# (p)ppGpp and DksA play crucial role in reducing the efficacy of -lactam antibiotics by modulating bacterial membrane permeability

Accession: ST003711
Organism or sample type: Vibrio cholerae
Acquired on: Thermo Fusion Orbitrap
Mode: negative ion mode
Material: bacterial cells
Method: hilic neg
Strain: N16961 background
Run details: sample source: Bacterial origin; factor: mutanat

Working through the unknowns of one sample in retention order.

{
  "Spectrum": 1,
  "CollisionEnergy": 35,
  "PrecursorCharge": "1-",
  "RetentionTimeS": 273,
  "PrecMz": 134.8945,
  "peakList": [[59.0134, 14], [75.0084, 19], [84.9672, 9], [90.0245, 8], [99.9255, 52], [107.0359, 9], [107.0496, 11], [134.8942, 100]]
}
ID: Not annotated.

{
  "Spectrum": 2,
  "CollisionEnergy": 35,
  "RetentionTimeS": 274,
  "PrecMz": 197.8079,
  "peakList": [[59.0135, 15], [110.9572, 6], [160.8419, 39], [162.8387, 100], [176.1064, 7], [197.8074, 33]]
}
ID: Likely inorganic or metal-containing ion.

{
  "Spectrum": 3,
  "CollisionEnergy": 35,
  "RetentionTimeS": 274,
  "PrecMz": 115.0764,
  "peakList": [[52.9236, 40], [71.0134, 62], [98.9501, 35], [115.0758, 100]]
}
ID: Likely formula C6H12O2 ([M-H]-, ion C6H11O2-).

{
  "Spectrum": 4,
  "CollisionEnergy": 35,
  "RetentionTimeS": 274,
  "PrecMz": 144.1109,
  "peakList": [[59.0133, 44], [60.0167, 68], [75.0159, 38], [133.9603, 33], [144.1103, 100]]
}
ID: The ion is C8H15O2-. What was isolated is the M+1 isotope of that ion.

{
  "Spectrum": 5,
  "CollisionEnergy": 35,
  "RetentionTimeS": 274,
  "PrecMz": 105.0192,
  "peakList": [[59.0135, 100, "C2H3O2- loss of CH2O2"], [105.0188, 2, "precursor"]]
}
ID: Ion formula probably C3H5O4-.

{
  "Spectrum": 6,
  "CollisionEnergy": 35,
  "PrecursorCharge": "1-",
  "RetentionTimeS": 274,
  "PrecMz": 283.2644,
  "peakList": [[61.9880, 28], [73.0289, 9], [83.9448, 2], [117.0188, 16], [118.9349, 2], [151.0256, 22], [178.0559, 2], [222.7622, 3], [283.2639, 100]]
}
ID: Ion formula probably C18H35O2-. This scan alone may not settle the call.

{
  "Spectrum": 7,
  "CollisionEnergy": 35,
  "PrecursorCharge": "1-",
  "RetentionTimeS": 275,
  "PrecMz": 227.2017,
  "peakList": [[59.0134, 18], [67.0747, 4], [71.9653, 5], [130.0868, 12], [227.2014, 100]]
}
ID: The ion is C14H27O2-.

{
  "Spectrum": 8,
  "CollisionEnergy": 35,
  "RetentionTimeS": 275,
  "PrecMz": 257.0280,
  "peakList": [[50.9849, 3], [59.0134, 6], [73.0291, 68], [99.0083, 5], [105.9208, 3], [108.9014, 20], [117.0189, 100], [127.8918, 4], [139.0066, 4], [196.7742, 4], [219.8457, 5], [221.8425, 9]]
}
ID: No confident match or formula.
